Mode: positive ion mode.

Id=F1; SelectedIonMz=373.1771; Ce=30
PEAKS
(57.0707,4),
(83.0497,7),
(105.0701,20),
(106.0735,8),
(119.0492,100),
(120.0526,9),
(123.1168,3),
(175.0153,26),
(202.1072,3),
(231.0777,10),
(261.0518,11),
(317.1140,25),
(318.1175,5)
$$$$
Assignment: By mass alone: 105.0701 C8H9+, 83.0497 C5H7O+. The spectrum may be mixed. It comes off at 2.2 min.

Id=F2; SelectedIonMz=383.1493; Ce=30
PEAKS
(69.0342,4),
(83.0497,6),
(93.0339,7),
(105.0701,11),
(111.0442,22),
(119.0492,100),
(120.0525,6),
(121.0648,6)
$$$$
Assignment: Likely formula C22H22O6 ([M+H]+, ion C22H23O6+). Estimated probability 0.89. It comes off at 2.2 min.
Ranked candidates: Cc1ccc(C(=O)OC2COC3C(OC(=O)c4ccc(C)cc4)COC23)cc1 as [M+H]+, p=24%; Cc1ccc(C(=O)OC2OC3COC(c4ccc(C)cc4)OC3C(O)C2O)cc1 as [M+H-H2O]+, p=4%; Cc1ccccc1C(=O)OC1COC2C(OC(=O)c3ccccc3C)COC12 as [M+H]+, p=4%; Cc1ccc(C(=O)OC2COC3C2OC2OC(c4ccc(C)cc4)OC23)cc1 as [M+H]+ (in silico), p=3%; other, p=65%
Peaks: 121.0648 C8H9O+; 119.0492 C8H7O+; 111.0442 C6H7O2+; 105.0701 C8H9+; 93.0339 C6H5O+; 83.0497 C5H7O+; 69.0342 C4H5O+

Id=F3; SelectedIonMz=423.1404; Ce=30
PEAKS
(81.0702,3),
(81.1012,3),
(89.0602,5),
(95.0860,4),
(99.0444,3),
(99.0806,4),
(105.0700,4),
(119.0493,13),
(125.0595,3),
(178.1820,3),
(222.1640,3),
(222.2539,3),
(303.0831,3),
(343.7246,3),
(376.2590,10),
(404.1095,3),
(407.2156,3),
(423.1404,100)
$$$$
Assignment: Likely formula C22H24O7 ([M+Na]+, ion C22H24NaO7+). This ion alone may not settle the call. Estimated probability 0.76. It comes off at 2.2 min.
Peaks: 423.1404 C22H24NaO7+ precursor; 125.0595 C7H9O2+; 119.0493 C8H7O+; 105.0700 C8H9+; 99.0806 C6H11O+; 99.0444 C5H7O2+; 95.0860 C7H11+; 89.0602 C4H9O2+; 81.0702 C6H9+

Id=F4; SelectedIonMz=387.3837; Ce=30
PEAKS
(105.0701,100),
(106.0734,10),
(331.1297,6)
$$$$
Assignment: By mass alone: 105.0701 C8H9+. Candidate ion formulas, none certain: C24H51O3+ (score 0.71, explains 63%). The first would be C24H50O3 as [M+H]+. The spectrum may be mixed. It comes off at 2.1 min.

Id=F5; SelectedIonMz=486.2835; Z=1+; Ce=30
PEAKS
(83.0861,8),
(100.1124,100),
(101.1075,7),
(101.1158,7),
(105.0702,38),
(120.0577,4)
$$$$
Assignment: By mass alone: 105.0702 C8H9+, 101.1075 C5H13N2+, 100.1124 C6H14N+, 83.0861 C6H11+. Candidate ion formulas, none certain: C27H37N5NaO2+ (score 0.10, explains 93%). It comes off at 2.1 min.

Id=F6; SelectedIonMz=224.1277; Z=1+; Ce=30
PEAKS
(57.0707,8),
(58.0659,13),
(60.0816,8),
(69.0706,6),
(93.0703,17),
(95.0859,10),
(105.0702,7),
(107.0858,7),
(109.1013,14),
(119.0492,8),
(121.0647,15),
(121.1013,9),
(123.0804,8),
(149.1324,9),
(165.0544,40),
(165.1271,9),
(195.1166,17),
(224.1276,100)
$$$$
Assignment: Best ion formula, uncertain: C12H18NO3+. Estimated probability 0.59. It comes off at 2.2 min.
Peaks: 224.1276 C12H18NO3+ precursor; 165.1271 C11H17O+ (CHNO2 lost); 165.0544 C9H9O3+ (C3H9N lost); 149.1324 C11H17+ (CHNO3 lost); 123.0804 C8H11O+; 121.1013 C9H13+; 121.0647 C8H9O+; 119.0492 C8H7O+; 109.1013 C8H13+; 107.0858 C8H11+; 105.0702 C8H9+; 95.0859 C7H11+; 93.0703 C7H9+; 69.0706 C5H9+; 60.0816 C3H10N+; 58.0659 C3H8N+; 57.0707 C4H9+

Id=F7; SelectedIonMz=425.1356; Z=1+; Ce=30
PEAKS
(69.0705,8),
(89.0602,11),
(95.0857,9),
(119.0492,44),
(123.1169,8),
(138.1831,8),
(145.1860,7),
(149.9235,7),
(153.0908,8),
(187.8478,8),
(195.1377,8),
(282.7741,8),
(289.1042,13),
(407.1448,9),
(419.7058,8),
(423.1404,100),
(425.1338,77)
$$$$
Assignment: Composition C22H26KO6+; not identified further. This ion alone may not settle the call. It comes off at 2.2 min.

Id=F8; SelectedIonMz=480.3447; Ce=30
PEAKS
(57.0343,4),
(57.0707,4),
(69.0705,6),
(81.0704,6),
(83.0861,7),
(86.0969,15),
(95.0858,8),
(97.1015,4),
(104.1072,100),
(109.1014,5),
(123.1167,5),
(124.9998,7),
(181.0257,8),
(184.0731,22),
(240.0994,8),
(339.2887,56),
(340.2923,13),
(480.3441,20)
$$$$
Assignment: Likely formula C24H50NO6P ([M+H]+, ion C24H51NO6P+). Class: Glycerophospholipids. Estimated probability 0.93. The spectrum may be mixed. It comes off at 2.2 min.
Peaks: 480.3441 C24H51NO6P+ precursor; 339.2887 C21H39O3+; 240.0994 C8H19NO5P+; 184.0731 C5H15NO4P+; 181.0257 C5H10O5P+; 124.9998 C2H6O4P+; 109.1014 C8H13+; 104.1072 C5H14NO+; 97.1015 C7H13+; 95.0858 C7H11+; 86.0969 C5H12N+; 83.0861 C6H11+; 81.0704 C6H9+; 69.0705 C5H9+; 57.0343 C3H5O+

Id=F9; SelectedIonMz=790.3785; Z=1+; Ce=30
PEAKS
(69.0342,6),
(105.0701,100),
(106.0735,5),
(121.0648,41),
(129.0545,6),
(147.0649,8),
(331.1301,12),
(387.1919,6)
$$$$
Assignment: Likely formula C22H26O6 ([2M+NH4]+, ion C44H56NO12+). This ion alone may not settle the call. Estimated probability 0.85. It comes off at 2.2 min.
Peaks: 147.0649 C6H11O4+; 129.0545 C6H9O3+; 121.0648 C8H9O+; 105.0701 C8H9+; 69.0342 C4H5O+

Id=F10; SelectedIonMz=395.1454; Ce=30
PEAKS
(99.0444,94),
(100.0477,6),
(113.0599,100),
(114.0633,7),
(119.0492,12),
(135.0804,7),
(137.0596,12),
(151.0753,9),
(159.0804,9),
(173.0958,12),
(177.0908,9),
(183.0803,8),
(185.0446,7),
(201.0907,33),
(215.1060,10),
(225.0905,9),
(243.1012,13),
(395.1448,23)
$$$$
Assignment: Best ion formula, uncertain: C21H24NaO6+. This ion alone may not settle the call. Estimated probability 0.69. The spectrum may be mixed. It comes off at 2.2 min.
Peaks: 395.1448 C21H24NaO6+ precursor; 243.1012 C15H15O3+; 225.0905 C15H13O2+; 201.0907 C13H13O2+; 185.0446 C8H9O5+; 183.0803 C13H11O+; 177.0908 C11H13O2+; 173.0958 C12H13O+; 159.0804 C11H11O+; 151.0753 C9H11O2+; 137.0596 C8H9O2+; 135.0804 C9H11O+; 119.0492 C8H7O+; 113.0599 C6H9O2+; 99.0444 C5H7O2+

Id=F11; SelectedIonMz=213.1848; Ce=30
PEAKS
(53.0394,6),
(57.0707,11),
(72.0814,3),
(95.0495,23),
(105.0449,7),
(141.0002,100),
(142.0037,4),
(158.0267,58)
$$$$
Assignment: Best ion formula, uncertain: C13H25O2+. The call may need more than this one scan. Much of the strong signal is not assigned to this ion. It comes off at 2.2 min.

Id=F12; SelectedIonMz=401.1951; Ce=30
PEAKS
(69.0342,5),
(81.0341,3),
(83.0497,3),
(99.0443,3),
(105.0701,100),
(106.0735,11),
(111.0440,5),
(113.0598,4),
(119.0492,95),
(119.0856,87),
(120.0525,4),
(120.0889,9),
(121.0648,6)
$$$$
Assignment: Tentatively CCc1ccc(C2OC3COC(c4ccc(C)cc4)OC3C(C(O)CO)O2)cc1 or a related isomer (C23H28O6, [M+H]+). Estimated probability 0.51. It comes off at 2.2 min.
Ranked candidates for C23H28O6 [M+H]+: CCc1ccc(C2OC3COC(c4ccc(C)cc4)OC3C(C(O)CO)O2)cc1, p=18%; CCc1ccc(C2OCC3OC(c4ccc(C)cc4)OC(C(O)CO)C3O2)cc1, p=13%; Cc1ccc(C2OCC3OC(c4ccc(C)c(C)c4)OC(C(O)CO)C3O2)cc1, p=10%; Cc1ccc(C2OC3COC(c4ccc(C)c(C)c4)OC3C(C(O)CO)O2)cc1, p=6%; other, p=53%
Peaks: 121.0648 C8H9O+; 119.0856 C9H11+; 119.0492 C8H7O+; 113.0598 C6H9O2+; 111.0440 C6H7O2+; 105.0701 C8H9+; 69.0342 C4H5O+

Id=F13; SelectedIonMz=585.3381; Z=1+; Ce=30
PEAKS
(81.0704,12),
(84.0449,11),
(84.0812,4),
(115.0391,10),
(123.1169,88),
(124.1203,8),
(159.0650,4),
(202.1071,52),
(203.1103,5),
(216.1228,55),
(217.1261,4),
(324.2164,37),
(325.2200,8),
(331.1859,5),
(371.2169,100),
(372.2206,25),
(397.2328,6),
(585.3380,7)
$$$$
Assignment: By mass alone: 115.0391 C5H7O3+, 84.0449 C4H6NO+, 81.0704 C6H9+. It comes off at 2.1 min.

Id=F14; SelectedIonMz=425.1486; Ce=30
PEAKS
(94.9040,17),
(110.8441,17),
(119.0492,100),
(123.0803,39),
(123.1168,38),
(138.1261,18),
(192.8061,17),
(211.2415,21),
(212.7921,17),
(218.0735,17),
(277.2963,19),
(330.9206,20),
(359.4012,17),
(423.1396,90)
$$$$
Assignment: By mass alone: 123.0803 C8H11O+. The spectrum may be mixed. It comes off at 2.2 min.

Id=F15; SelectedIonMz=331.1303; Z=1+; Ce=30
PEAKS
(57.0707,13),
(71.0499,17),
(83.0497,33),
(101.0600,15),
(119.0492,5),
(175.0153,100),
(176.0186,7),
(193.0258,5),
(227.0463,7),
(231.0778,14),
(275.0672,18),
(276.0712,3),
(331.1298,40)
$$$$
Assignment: Losses from the precursor: C4H8 to 275.0672. Candidate ion formulas, none certain: C15H24O6P+ (score 0.79, explains 71%); C20H20NaO3+ (score 0.13, explains 71%). The first would be C15H23O6P as [M+H]+. Assuming C15H24O6P+: fragments: 231.0778 C10H16O4P+, 227.0463 C10H12O4P+, 193.0258 C6H10O5P+, 175.0153 C6H8O4P+, 119.0492 C8H7O+, 101.0600 C5H9O2+, 83.0497 C5H7O+, 71.0499 C4H7O+, 57.0707 C4H9+. It comes off at 2.1 min.

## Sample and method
Sample origin: Cricetulus griseus
Mass spectrometer: Thermo Q Exactive Orbitrap
Material: Golgi membrane from CHO cells
Extract: acidified chloroform/methanol (1:2)
Sample: Golgi membrane sample; chromatography: Reversed phase; ACQUITY BEH C8 column (2.1 × 100 mm, 1.7 µm)
Study: Analysis of short chain phosphatidylcholine (PC) on the Golgi membrane
